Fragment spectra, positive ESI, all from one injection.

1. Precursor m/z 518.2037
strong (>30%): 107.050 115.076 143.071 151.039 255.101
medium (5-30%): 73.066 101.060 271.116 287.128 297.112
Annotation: Small ions: 115.076 C6H11O2+, 107.050 C7H7O+, 101.060 C5H9O2+. Eluted at 246 s.

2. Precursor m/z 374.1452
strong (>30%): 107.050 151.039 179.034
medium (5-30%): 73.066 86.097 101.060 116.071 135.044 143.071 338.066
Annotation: Formula candidates: C16H24NO9+ (79% of fragment height). If C16H24NO9+: main product ions: 179.034 C9H7O4+, 151.039 C8H7O3+, 135.044 C8H7O2+, 107.050 C7H7O+, 101.060 C5H9O2+, 73.066 C4H9O+. Eluted at 249 s.

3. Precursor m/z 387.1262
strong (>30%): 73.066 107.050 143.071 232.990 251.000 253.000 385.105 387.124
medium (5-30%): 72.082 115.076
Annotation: Small ions: 115.076 C6H11O2+, 107.050 C7H7O+. Eluted at 254 s.

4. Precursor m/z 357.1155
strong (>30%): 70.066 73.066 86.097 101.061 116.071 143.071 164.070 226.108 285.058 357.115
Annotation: Small ions: 116.071 C5H10NO2+, 101.061 C5H9O2+, 86.097 C5H12N+, 73.066 C4H9O+. Often a marker: 86.097 (leucine or isoleucine immonium); isomers are possible. Eluted at 253 s.

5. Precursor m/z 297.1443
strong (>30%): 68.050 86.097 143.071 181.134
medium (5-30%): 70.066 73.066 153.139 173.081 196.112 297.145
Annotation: Small ions: 153.139 C9H17N2+, 86.097 C5H12N+. Often a marker: 86.097 (leucine or isoleucine immonium); isomers are possible. Eluted at 253 s.

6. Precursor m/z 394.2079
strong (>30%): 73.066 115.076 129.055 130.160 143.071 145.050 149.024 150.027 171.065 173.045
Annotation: Small ions: 130.160 C8H20N+, 129.055 C6H9O3+, 115.076 C6H11O2+. Eluted at 247 s.

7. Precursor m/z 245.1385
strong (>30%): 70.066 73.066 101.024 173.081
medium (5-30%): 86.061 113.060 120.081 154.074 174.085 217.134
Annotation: Small ions: 120.081 C8H10N+, 113.060 C6H9O2+, 101.024 C4H5O3+, 86.061 C4H8NO+. Often a marker: 120.081 (phenylalanine immonium); isomers are possible. Eluted at 239 s.

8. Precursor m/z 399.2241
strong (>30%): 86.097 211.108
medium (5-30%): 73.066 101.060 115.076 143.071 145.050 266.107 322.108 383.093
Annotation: Ion formula probably C18H31N4O6+. This spectrum alone may not be enough to confirm it. (p = 0.58). Eluted at 238 s.
Peak assignments: 73.066 = C4H9O+; 86.097 = C5H12N+; 101.060 = C5H9O2+; 115.076 = C6H11O2+; 145.050 = C6H9O4+; 211.108 = C10H15N2O3+; 266.107 = C16H14N2O2+•

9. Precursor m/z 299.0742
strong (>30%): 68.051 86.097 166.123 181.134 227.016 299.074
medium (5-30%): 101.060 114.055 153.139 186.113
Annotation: Small ions: 114.055 C5H8NO2+, 101.060 C5H9O2+, 86.097 C5H12N+. Often a marker: 86.097 (leucine or isoleucine immonium); isomers are possible. Eluted at 243 s.

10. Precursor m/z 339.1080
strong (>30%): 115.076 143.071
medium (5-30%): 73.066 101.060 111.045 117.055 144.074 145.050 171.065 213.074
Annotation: Small ions: 117.055 C5H9O3+, 115.076 C6H11O2+, 111.045 C6H7O2+, 101.060 C5H9O2+. Formula candidates: C16H19O8+ (70% of fragment height). Eluted at 249 s.

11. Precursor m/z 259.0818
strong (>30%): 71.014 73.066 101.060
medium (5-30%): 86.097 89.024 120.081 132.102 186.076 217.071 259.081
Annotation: Small ions: 120.081 C8H10N+, 101.060 C5H9O2+, 89.024 C3H5O3+. Eluted at 240 s.

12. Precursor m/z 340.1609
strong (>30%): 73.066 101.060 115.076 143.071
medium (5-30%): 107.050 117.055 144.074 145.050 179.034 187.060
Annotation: Small ions: 117.055 C5H9O3+, 115.076 C6H11O2+, 107.050 C7H7O+, 101.060 C5H9O2+. Formula candidates: C13H26NO9+ (71% of fragment height). Eluted at 246 s.

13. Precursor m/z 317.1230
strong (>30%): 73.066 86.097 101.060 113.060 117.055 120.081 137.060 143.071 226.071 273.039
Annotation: Losses from the precursor: C6H12O6 to 137.060. Small ions: 120.081 C8H10N+, 117.055 C5H9O3+, 113.060 C6H9O2+, 101.060 C5H9O2+, 86.097 C5H12N+. Often a marker: 120.081 (phenylalanine immonium), 86.097 (leucine or isoleucine immonium); isomers are possible. Eluted at 244 s.

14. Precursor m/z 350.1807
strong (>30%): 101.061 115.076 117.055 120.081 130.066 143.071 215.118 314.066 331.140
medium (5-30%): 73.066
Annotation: Ion formula probably C15H28NO8+. This scan alone may not settle the call. (p = 0.73). Eluted at 252 s.
Peak assignments: 73.066 = C4H9O+; 101.061 = C5H9O2+; 115.076 = C6H11O2+; 117.055 = C5H9O3+

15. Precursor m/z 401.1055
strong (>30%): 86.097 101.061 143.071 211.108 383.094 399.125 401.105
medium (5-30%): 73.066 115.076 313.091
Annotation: Small ions: 115.076 C6H11O2+, 101.061 C5H9O2+, 86.097 C5H12N+. Often a marker: 86.097 (leucine or isoleucine immonium); isomers are possible. Eluted at 254 s.

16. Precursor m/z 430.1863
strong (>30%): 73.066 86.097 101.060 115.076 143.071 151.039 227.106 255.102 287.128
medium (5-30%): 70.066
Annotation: Ion C23H28NO7+, likely [M+H]+ of C23H27NO7; structure open. This scan alone may not settle the call. (p = 0.73). Eluted at 245 s.
Peak assignments: 70.066 = C4H8N+; 73.066 = C4H9O+; 86.097 = C5H12N+; 101.060 = C5H9O2+; 115.076 = C6H11O2+; 151.039 = C8H7O3+; 255.102 = C16H15O3+; 287.128 = C17H19O4+

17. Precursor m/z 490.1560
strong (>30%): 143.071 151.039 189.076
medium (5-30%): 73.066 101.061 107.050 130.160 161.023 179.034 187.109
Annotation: Small ions: 130.160 C8H20N+, 107.050 C7H7O+, 101.061 C5H9O2+. Eluted at 245 s.

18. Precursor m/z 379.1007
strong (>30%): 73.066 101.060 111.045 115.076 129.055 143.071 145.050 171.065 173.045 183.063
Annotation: Small ions: 129.055 C6H9O3+, 115.076 C6H11O2+, 111.045 C6H7O2+, 101.060 C5H9O2+. Eluted at 248 s.

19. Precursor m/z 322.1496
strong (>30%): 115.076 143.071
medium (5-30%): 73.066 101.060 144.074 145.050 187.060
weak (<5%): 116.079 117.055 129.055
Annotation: Ion formula probably C13H24NO8+. (p = 0.55). Eluted at 254 s.
Peak assignments: 73.066 = C4H9O+; 101.060 = C5H9O2+; 115.076 = C6H11O2+; 117.055 = C5H9O3+; 145.050 = C6H9O4+; 187.060 = C8H11O5+

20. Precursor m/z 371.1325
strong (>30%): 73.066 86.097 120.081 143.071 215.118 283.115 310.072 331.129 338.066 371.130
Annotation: Small ions: 120.081 C8H10N+, 86.097 C5H12N+. Often a marker: 120.081 (phenylalanine immonium), 86.097 (leucine or isoleucine immonium); isomers are possible. Eluted at 249 s.

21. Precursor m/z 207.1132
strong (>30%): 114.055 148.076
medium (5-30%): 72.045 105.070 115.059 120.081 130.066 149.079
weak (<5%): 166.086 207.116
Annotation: Tentatively N-Acetylkynuramine, CC(=O)NCCC(=O)c1ccccc1N (C11H14N2O2, [M+H]+). (p = 0.65). Eluted at 240 s.
Peak assignments: 72.045 = C3H6NO+; 105.070 = C8H9+; 114.055 = C5H8NO2+ (C6H7N lost); 120.081 = C8H10N+ (C3H5NO2 lost); 130.066 = C9H8N+ (C2H7NO2 lost); 148.076 = C9H10NO+ (C2H5NO lost); 207.116 = C11H15N2O2+ precursor
Chance of each structure for C11H14N2O2 [M+H]+: N-Acetylkynuramine, CC(=O)NCCC(=O)c1ccccc1N, p=65%; not listed, p=35%

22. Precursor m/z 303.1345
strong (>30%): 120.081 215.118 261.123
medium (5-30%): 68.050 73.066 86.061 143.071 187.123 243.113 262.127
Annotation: [M+H]+ of C16H18N2O4; a weak lead is Nigrosporaamide A, CC(=O)OC1CC2C(=O)NC(Cc3ccccc3)C(=O)N2C1 or something close to it. Class: Carboxylic acids and derivatives. (p = 0.60). Eluted at 249 s.
Peak assignments: 68.050 = C4H6N+; 73.066 = C4H9O+; 86.061 = C4H8NO+; 120.081 = C8H10N+; 187.123 = C12H15N2+; 215.118 = C13H15N2O+ (C3H4O3 lost); 243.113 = C14H15N2O2+ (C2H4O2 lost); 261.123 = C14H17N2O3+ (C2H2O lost)
Chance of each structure for C16H18N2O4 [M+H]+: Nigrosporaamide A, CC(=O)OC1CC2C(=O)NC(Cc3ccccc3)C(=O)N2C1, p=60%; not listed, p=40%

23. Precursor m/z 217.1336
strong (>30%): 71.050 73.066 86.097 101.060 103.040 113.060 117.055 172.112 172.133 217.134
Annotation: Losses from the precursor: CH3NO to 172.112. Small ions: 172.112 C12H14N+, 86.097 C5H12N+. Often a marker: 86.097 (leucine or isoleucine immonium); isomers are possible. Eluted at 251 s.

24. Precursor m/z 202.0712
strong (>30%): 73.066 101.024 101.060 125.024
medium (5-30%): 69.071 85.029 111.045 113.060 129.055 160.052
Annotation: Small ions: 129.055 C6H9O3+, 125.024 C6H5O3+, 113.060 C6H9O2+, 111.045 C6H7O2+, 101.060 C5H9O2+, 101.024 C4H5O3+, 85.029 C4H5O2+. Eluted at 250 s.

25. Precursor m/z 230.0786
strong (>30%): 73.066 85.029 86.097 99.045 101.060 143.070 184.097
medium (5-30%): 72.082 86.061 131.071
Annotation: [M+Na]+ of C11H13NO3, probably N-acetylphenylalanine, CC(=O)NC(Cc1ccccc1)C(=O)O. Another ion of the same compound would help confirm this. (p = 0.83). Eluted at 253 s.
Peak assignments: 72.082 = C4H10N+; 73.066 = C4H9O+; 85.029 = C4H5O2+; 86.061 = C4H8NO+; 99.045 = C5H7O2+; 101.060 = C5H9O2+; 131.071 = C6H11O3+ (C5H2NNa lost)

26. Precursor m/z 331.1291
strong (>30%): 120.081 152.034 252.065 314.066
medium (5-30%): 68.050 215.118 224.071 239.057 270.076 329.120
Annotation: Small ions: 120.081 C8H10N+. Often a marker: 120.081 (phenylalanine immonium); isomers are possible. Formula candidates: C17H19N2O5+ (70% of fragment height). Eluted at 251 s.

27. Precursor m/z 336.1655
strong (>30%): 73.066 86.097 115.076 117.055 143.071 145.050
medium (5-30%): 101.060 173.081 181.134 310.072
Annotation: Ion formula probably C14H26NO8+. This spectrum alone may not be enough to confirm it. (p = 0.59). Eluted at 244 s.
Peak assignments: 73.066 = C4H9O+; 101.060 = C5H9O2+; 115.076 = C6H11O2+; 117.055 = C5H9O3+; 145.050 = C6H9O4+; 173.081 = C8H13O4+

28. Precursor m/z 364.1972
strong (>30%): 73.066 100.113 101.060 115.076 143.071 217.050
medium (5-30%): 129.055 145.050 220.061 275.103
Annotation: Small ions: 129.055 C6H9O3+, 115.076 C6H11O2+, 101.060 C5H9O2+, 100.113 C6H14N+. Eluted at 246 s.

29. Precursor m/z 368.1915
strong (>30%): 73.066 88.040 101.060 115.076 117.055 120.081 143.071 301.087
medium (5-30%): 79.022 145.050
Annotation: Small ions: 120.081 C8H10N+, 117.055 C5H9O3+, 115.076 C6H11O2+, 101.060 C5H9O2+, 88.040 C3H6NO2+. Often a marker: 120.081 (phenylalanine immonium); isomers are possible. Eluted at 251 s.

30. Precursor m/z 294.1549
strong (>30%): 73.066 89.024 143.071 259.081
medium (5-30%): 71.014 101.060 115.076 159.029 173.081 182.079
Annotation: Ion C12H24NO7+, likely [M+NH4]+ of C12H20O7; structure open. This scan alone may not settle the call. (p = 0.76). Eluted at 250 s.
Peak assignments: 71.014 = C3H3O2+; 73.066 = C4H9O+; 89.024 = C3H5O3+; 101.060 = C5H9O2+; 115.076 = C6H11O2+; 159.029 = C6H7O5+; 173.081 = C8H13O4+

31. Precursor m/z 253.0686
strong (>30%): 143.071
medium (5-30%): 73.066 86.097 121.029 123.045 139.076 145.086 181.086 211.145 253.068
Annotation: Ion formula probably C10H14NaO6+. (p = 0.59). Eluted at 250 s.
Peak assignments: 73.066 = C4H9O+; 121.029 = C7H5O2+; 123.045 = C7H7O2+; 139.076 = C8H11O2+; 145.086 = C7H13O3+; 253.068 = C10H14NaO6+ precursor

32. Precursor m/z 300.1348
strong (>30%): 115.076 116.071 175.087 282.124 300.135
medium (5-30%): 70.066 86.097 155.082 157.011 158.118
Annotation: Formula candidates: C16H18N3O3+ (69% of fragment height). Top candidate: [M+H]+ of C16H17N3O3. If C16H18N3O3+: assigned ions: 282.124 C16H16N3O2+, 175.087 C10H11N2O+, 155.082 C7H11N2O2+, 116.071 C5H10NO2+, 115.076 C6H11O2+, 86.097 C5H12N+, 70.066 C4H8N+. Eluted at 235 s.

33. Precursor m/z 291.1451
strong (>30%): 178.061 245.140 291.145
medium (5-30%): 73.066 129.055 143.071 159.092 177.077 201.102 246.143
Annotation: Losses from the precursor: CH2O2 to 245.140. Formula candidates: C14H19N4O3+ (82% of fragment height). Top candidate: [M+H]+ of C14H18N4O3. If C14H19N4O3+: fragment formulas: 245.140 C13H17N4O+, 201.102 C12H13N2O+, 178.061 C8H8N3O2+, 177.077 C8H9N4O+, 159.092 C10H11N2+, 129.055 C6H9O3+, 73.066 C4H9O+. Eluted at 236 s.

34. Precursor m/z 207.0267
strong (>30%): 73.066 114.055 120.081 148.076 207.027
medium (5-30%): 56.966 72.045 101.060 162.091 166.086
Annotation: Small ions: 72.045 C3H6NO+. Eluted at 249 s.

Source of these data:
Source: Fusarium fujikuroi
Acquired on: Q Exactive
Treatment: conditioned medium of R. solanacearum GMI1000 (ralsolamycin producer)
Medium: high-nitrogen ICI medium (60 mM NH4NO3)
Material: culture extract
Study: Fusarium
Tags: Co-Culture 10% ICI 100% ICI
